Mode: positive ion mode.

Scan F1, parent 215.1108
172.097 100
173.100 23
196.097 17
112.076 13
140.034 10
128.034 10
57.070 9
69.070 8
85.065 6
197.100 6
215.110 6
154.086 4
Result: Likely formula C10H15NO4 ([M+H]+, ion C10H16NO4+). The selected precursor is its M+1 isotope peak. RT = 189 s

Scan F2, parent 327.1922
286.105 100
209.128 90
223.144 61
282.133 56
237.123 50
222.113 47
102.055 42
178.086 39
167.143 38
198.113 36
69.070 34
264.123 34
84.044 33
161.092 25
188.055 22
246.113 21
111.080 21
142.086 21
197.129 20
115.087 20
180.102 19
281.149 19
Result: Precursor loses C2H7N to 282.133, C2H6O to 281.149. Small ions: 167.143 C11H19O+, 102.055 C4H8NO2+, 69.070 C5H9+. RT = 189 s

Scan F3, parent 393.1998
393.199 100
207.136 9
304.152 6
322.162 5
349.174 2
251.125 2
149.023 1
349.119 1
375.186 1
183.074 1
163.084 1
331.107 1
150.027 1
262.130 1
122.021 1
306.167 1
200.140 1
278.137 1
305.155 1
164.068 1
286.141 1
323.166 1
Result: Main product ions: 304.152 C15H23NNaO4+, 207.136 C11H20NaO2+. Ion formula probably C18H30N2NaO6+. RT = 190 s

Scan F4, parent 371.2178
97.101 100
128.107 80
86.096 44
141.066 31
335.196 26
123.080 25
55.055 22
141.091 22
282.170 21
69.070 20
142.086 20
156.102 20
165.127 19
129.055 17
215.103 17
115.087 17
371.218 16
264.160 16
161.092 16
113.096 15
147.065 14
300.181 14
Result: Precursor loses 2 H2O to 335.196. Ion formula probably C18H31N2O6+. Another ion of the same compound would help confirm this. RT = 191 s

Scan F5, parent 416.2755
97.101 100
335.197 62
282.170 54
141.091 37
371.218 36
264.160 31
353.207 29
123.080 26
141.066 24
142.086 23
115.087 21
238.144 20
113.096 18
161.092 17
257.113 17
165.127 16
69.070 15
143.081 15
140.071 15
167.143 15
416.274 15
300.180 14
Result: Precursor loses C2H7N to 371.218. Small ions: 141.091 C8H13O2+, 123.080 C8H11O+, 97.101 C7H13+. Ranked ion formulas (unconfirmed): C20H38N3O6+ (score 0.53, explains 95%). If right, neutral C20H37N3O6, [M+H]+. RT = 191 s

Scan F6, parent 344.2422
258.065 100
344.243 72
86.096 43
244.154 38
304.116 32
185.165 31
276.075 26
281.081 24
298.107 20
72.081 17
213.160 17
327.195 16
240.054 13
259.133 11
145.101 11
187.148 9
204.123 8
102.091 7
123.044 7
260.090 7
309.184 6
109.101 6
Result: Ion formula probably C18H34NO5+. A better scan would help confirm this. Much of the strong signal is not assigned to this ion. RT = 192 s

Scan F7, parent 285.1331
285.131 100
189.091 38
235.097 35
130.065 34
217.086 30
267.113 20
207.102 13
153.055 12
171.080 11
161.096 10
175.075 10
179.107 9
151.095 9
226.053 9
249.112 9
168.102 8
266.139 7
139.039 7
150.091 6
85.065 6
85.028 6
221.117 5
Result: Precursor loses 2 H2O to 249.112, CH2O2 + H2O to 221.117. Small ions: 153.055 C8H9O3+, 139.039 C7H7O3+, 130.065 C9H8N+. RT = 193 s

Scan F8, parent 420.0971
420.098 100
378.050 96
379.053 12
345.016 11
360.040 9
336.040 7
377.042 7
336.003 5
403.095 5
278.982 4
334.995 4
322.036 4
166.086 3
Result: Probably not a sample metabolite as such: iron adduct ion, FeC18H24N2O6+. RT = 193 s

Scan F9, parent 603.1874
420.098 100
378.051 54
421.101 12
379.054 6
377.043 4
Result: Ion formula probably C28H34NaO13+. The selected precursor is its M+2 isotope peak. RT = 194 s

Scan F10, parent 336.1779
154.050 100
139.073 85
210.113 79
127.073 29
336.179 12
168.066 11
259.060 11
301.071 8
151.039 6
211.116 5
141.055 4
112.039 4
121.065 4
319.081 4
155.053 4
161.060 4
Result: Ion formula probably C16H27NNaO5+. Another ion of the same compound would help confirm this. RT = 194 s

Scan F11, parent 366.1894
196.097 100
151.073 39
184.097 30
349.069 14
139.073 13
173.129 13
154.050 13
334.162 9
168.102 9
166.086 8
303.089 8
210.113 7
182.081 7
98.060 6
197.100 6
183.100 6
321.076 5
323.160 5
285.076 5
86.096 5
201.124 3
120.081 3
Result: Small ions: 173.129 C8H17N2O2+, 154.050 C7H8NO3+, 98.060 C5H8NO+. RT = 195 s

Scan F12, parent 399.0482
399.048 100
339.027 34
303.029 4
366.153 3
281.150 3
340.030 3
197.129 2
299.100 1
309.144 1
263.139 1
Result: Precursor loses C2H4O2 to 339.027. Likely formula C15H18Cl2N2O5 ([M+Na]+, ion C15H18Cl2N2NaO5+). Another ion of the same compound would help confirm this. RT = 195 s

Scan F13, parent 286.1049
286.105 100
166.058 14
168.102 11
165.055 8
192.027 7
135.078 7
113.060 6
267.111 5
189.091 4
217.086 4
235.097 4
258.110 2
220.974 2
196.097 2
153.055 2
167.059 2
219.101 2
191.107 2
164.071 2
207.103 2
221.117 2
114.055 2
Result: Precursor loses CO to 258.110. Likely formula C14H17NO4 ([M+Na]+, ion C14H17NNaO4+). A better scan would help confirm this. RT = 196 s

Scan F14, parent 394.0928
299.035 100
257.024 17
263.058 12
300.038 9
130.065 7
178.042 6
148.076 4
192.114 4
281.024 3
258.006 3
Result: Fragment formulas: 299.035 C13H13Cl2N2O2+, 263.058 C13H12ClN2O2+, 257.024 C11H11Cl2N2O+, 130.065 C9H8N+. Likely formula C15H18Cl2N2O5 ([M+NH4]+, ion C15H22Cl2N3O5+). RT = 196 s.
Possible structures for C15H18Cl2N2O5 [M+NH4]+ (probability): CC(=O)Nc1ccc(C(O)C(COC(C)=O)NC(=O)C(Cl)Cl)cc1 (in silico) (20%) | none of these (80%)

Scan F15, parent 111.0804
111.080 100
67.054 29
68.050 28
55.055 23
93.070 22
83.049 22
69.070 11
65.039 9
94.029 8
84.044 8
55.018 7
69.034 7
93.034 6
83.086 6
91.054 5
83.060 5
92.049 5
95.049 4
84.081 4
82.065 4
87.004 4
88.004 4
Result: Precursor loses H2O to 93.070, C2H4 to 83.049, C2H2O to 69.070, C2H6O to 65.039. Small ions: 68.050 C4H6N+, 67.054 C5H7+, 55.055 C4H7+. RT = 196 s

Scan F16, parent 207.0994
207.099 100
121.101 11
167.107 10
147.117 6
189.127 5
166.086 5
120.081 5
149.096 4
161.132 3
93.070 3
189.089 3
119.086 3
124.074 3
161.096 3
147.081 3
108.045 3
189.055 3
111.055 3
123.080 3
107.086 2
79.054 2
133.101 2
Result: Precursor loses H2O to 189.089. Small ions: 123.080 C8H11O+, 121.101 C9H13+, 93.070 C7H9+. RT = 198 s

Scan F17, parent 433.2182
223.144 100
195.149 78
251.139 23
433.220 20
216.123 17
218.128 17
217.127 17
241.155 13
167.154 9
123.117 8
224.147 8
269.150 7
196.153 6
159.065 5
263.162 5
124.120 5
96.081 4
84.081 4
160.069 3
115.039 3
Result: Ion formula probably C22H34NaO7+. A better scan would help confirm this. RT = 198 s

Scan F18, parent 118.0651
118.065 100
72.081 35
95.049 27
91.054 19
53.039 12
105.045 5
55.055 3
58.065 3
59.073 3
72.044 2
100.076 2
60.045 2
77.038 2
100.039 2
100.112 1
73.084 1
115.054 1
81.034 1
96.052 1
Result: Precursor loses HCN to 91.054. Assigned ions: 91.054 C7H7+, 77.038 C6H5+, 53.039 C4H5+. Ion formula probably C8H8N+. RT = 198 s

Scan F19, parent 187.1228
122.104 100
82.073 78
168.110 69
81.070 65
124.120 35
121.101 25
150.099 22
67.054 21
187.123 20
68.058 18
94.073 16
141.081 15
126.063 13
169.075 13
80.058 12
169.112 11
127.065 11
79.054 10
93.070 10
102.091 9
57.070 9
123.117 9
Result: Precursor loses C2H6O to 141.081. Small ions: 81.070 C6H9+, 79.054 C6H7+, 67.054 C5H7+. RT = 199 s

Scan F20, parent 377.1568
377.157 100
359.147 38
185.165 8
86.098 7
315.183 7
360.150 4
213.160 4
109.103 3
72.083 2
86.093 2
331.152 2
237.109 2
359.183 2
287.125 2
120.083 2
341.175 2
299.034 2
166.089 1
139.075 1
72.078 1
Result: Precursor loses H2O to 359.147. Main product ions: 359.147 C18H24NaO6+, 331.152 C17H24NaO5+, 237.109 C11H18NaO4+. Likely formula C18H26O7 ([M+Na]+, ion C18H26NaO7+). RT = 199 s

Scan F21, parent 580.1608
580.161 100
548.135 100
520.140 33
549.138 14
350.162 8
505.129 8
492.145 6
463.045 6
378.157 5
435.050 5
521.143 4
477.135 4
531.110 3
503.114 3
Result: Precursor loses CH4O to 548.135, C2H4O2 to 520.140. RT = 199 s

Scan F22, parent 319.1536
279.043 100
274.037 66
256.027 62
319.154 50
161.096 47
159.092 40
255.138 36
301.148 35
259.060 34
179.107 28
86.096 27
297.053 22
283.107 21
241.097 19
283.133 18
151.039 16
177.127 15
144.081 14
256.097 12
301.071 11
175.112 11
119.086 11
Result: Precursor loses 2 H2O to 283.133, CH2O2 + H2O to 255.138. Small ions: 159.092 C10H11N2+, 144.081 C10H10N+, 86.096 C5H12N+. RT = 201 s

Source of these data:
Sample origin: Alternaria
Instrument: Q Exactive
Preparation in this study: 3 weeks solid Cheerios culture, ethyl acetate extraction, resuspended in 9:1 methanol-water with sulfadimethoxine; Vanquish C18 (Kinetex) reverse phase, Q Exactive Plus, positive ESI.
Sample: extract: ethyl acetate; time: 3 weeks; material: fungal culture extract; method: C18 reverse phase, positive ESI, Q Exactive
Dataset: Chemical and Genetic Fungal Diversity
